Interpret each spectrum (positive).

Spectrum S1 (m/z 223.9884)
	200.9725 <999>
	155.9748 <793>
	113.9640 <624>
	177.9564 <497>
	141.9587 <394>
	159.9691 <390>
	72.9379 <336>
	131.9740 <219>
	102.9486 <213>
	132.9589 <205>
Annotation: Reads as inorganic or metal-containing ion. (p = 0.80). Retention 605 s.

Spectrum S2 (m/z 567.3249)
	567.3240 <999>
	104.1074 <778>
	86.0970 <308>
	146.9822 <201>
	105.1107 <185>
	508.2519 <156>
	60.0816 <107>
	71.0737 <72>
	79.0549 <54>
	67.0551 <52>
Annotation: A weak lead: LPC 20:4, C28H50NO7P, [M+Na]+. The selected precursor is its M+1 isotope peak. (p = 0.58). Retention 607 s.

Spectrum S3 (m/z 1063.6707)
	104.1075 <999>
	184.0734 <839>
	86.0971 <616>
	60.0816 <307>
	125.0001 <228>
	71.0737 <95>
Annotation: Small ions: 104.1075 C5H14NO+, 86.0971 C5H12N+, 60.0816 C3H10N+. Commonly read as 104.1075 (choline), though other structures fit. No formula scored well. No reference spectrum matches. Retention 606 s.

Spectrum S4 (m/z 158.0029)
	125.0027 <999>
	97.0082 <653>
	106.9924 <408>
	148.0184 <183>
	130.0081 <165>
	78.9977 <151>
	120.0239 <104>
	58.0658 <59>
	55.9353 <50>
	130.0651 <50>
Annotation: Precursor loses CO to 130.0081. No formula scored well. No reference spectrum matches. Retention 591 s.

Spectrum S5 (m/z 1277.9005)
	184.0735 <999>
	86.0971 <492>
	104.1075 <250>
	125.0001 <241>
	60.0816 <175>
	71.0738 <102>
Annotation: Small ions: 104.1075 C5H14NO+, 86.0971 C5H12N+, 60.0816 C3H10N+. Commonly read as 104.1075 (choline), though other structures fit. No formula scored well. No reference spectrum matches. Retention 608 s.

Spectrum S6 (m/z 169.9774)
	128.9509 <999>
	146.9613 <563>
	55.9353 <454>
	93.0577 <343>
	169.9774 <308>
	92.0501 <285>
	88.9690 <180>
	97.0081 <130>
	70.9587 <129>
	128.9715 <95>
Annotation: Reads as inorganic or metal-containing ion. (p = 0.80). Retention 583 s.

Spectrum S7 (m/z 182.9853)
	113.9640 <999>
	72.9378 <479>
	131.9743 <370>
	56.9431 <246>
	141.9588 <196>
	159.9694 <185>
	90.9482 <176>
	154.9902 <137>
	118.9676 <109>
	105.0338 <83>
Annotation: Reads as inorganic or metal-containing ion. (p = 0.80). Retention 588 s.

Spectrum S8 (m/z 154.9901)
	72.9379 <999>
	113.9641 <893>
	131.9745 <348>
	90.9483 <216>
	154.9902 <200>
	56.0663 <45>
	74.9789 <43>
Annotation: Reads as inorganic or metal-containing ion. (p = 0.80). Retention 593 s.

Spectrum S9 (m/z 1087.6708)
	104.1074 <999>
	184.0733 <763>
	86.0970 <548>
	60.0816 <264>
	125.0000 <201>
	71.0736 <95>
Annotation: Likely the lipid LPC 20:4 (C28H50NO7P, [2M+H]+). Another ion of the same compound would help confirm this. (p = 0.73). Retention 607 s.
Peak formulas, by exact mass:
184.0733 C5H15NO4P+
125.0000 C2H6O4P+
104.1074 C5H14NO+
86.0970 C5H12N+
60.0816 C3H10N+

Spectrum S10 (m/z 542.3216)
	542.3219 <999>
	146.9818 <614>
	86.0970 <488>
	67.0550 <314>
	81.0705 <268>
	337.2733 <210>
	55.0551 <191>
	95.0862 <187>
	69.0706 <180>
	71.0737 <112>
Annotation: Likely the lipid LPC 18:2 (C26H50NO7P, [M+Na]+). (p = 0.84). Retention 591 s.
Peak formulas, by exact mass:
542.3219 precursor
337.2733 C19H38NaO3+
146.9818 C2H5NaO4P+
95.0862 C7H11+
86.0970 C5H12N+
81.0705 C6H9+
69.0706 C5H9+
67.0550 C5H7+
55.0551 C4H7+

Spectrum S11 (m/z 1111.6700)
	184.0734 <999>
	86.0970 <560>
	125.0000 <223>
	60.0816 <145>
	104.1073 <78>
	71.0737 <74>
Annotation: Small ions: 104.1073 C5H14NO+, 86.0970 C5H12N+, 60.0816 C3H10N+. No formula scored well. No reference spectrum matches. Retention 594 s.

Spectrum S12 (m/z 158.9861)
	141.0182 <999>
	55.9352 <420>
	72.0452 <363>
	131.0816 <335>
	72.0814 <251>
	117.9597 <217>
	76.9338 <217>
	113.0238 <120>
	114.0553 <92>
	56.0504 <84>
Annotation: No formula scored well. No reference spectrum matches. Retention 615 s.

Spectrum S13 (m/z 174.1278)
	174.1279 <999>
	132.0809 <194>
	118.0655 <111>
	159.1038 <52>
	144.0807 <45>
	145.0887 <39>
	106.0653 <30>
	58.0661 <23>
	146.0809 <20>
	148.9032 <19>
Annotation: [M+H]+ of C12H15N, probably 2,2,4-Trimethyl-1,2-dihydroquinoline, CC1=CC(C)(C)Nc2ccccc21. (p = 0.81). Retention 604 s.
Ranked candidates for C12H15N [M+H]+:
2,2,4-Trimethyl-1,2-dihydroquinoline, CC1=CC(C)(C)Nc2ccccc21 0.81
not listed 0.19
Peak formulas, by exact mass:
174.1279 precursor
145.0887 C10H11N+•
144.0807 C10H10N+
132.0809 C9H10N+
118.0655 C8H8N+
106.0653 C7H8N+
58.0661 C3H8N+

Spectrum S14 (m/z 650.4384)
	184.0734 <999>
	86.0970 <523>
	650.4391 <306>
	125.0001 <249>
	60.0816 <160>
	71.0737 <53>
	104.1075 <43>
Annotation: Likely the lipid PC 25:1;O (C33H65NO9P, [M]+). (p = 0.70). Retention 602 s.
Peak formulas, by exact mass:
650.4391 precursor
184.0734 C5H15NO4P+
125.0001 C2H6O4P+
104.1075 C5H14NO+
86.0970 C5H12N+
60.0816 C3H10N+

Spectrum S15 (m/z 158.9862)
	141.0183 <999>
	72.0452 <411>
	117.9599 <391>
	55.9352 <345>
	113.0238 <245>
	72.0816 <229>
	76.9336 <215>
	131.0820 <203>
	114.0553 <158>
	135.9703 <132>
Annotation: No formula scored well. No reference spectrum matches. Retention 587 s.

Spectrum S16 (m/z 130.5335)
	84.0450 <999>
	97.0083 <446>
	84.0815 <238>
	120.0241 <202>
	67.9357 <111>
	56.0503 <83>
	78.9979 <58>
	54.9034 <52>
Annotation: No formula scored well. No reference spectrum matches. Retention 603 s.

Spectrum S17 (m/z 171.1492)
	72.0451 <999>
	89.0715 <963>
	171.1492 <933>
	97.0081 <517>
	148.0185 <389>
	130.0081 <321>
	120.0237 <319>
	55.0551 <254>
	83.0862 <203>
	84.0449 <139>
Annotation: C9H19N2O+; most likely C9H18N2O as [M+H]+. No structure assigned. (p = 0.79). Retention 606 s.
Ranked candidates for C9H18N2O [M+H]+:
3-Cyclohexyl-1,1-dimethylurea, CN(C)C(=O)NC1CCCCC1 0.43
not listed 0.57
Peak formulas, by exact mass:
171.1492 precursor
89.0715 C3H9N2O+
84.0449 C4H6NO+
83.0862 C6H11+
72.0451 C3H6NO+
55.0551 C4H7+

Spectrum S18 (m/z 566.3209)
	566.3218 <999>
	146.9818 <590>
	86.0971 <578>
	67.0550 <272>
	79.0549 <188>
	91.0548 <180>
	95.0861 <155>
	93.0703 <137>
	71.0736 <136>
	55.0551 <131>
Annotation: A weak lead: LPC 20:4, C28H50NO7P, [M+Na]+. (p = 0.69). Retention 593 s.
Peak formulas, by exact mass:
566.3218 precursor
146.9818 C2H5NaO4P+
95.0861 C7H11+
93.0703 C7H9+
91.0548 C7H7+
86.0971 C5H12N+
79.0549 C6H7+
67.0550 C5H7+
55.0551 C4H7+

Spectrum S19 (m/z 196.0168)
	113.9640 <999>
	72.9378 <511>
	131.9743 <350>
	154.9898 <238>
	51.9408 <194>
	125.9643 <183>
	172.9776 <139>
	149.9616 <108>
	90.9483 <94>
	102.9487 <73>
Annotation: Reads as inorganic or metal-containing ion. (p = 0.80). Retention 601 s.

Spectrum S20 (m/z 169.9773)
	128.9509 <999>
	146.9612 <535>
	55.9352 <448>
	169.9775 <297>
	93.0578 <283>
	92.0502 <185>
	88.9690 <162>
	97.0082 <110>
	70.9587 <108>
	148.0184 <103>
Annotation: Reads as inorganic or metal-containing ion. (p = 0.80). Retention 612 s.

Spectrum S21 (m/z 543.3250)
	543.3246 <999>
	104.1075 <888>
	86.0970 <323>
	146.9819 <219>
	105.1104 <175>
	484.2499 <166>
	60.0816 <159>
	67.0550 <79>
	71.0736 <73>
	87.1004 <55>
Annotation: Likely the lipid LPC 18:2 (C26H50NO7P, [M+Na]+). The selected precursor is its M+1 isotope peak. (p = 0.75). Retention 606 s.

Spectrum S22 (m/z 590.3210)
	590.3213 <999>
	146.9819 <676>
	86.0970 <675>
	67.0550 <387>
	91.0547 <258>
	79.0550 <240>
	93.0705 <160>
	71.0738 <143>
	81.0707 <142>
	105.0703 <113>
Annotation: A weak lead: LPC 22:6, C30H50NO7P, [M+Na]+. (p = 0.56). Retention 593 s.
Peak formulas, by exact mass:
590.3213 precursor
146.9819 C2H5NaO4P+
105.0703 C8H9+
93.0705 C7H9+
91.0547 C7H7+
86.0970 C5H12N+
81.0707 C6H9+
79.0550 C6H7+
67.0550 C5H7+

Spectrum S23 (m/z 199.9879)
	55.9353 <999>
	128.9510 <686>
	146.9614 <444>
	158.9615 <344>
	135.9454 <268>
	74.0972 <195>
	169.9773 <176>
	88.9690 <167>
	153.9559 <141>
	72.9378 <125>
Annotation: Reads as inorganic or metal-containing ion. (p = 0.80). Retention 603 s.

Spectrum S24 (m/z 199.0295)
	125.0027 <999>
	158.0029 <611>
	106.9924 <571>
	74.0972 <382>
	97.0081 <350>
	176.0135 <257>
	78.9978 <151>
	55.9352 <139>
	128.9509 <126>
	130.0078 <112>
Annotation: No formula scored well. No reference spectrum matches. Retention 583 s.

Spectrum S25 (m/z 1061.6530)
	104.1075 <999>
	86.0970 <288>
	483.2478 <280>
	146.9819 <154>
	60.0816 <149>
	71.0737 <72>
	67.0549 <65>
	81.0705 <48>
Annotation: Best ion formula, uncertain: C52H100N2NaO14P2+. (p = 0.62). Retention 609 s.
Peak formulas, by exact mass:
146.9819 C2H5NaO4P+
104.1075 C5H14NO+
86.0970 C5H12N+
81.0705 C6H9+
67.0549 C5H7+
60.0816 C3H10N+

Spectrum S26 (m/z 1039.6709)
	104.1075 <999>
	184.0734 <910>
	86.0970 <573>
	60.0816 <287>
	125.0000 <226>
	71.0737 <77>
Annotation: Best ion formula, uncertain: C52H101N2O14P2+. Likely class: Glycerophospholipids. (p = 0.80). Retention 606 s.
Peak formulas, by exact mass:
184.0734 C5H15NO4P+
125.0000 C2H6O4P+
104.1075 C5H14NO+
86.0970 C5H12N+
60.0816 C3H10N+

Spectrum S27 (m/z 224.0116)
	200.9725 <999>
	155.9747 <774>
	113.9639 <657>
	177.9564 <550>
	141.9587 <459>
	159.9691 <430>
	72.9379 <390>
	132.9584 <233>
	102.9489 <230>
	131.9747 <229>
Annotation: Reads as inorganic or metal-containing ion. (p = 0.80). Retention 614 s.

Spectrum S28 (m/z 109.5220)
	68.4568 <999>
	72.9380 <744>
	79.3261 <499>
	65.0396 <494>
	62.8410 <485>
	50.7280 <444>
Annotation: Reads as inorganic or metal-containing ion. This scan alone may not settle the call. (p = 0.78). Retention 600 s.

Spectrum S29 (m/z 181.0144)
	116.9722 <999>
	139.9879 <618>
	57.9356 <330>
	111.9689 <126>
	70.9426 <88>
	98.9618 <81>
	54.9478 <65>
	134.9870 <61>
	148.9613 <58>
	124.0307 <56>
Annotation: Reads as inorganic or metal-containing ion. (p = 0.80). Retention 597 s.

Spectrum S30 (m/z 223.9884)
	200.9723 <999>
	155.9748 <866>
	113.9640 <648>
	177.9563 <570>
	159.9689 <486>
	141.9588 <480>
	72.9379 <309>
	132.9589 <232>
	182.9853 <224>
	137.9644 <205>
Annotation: Reads as inorganic or metal-containing ion. (p = 0.80). Retention 583 s.

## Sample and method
Organism or sample type: Mus musculus domesticus
MS platform: Q Exactive
Study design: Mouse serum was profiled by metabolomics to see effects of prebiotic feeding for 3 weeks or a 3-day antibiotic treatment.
Material: serum
Project: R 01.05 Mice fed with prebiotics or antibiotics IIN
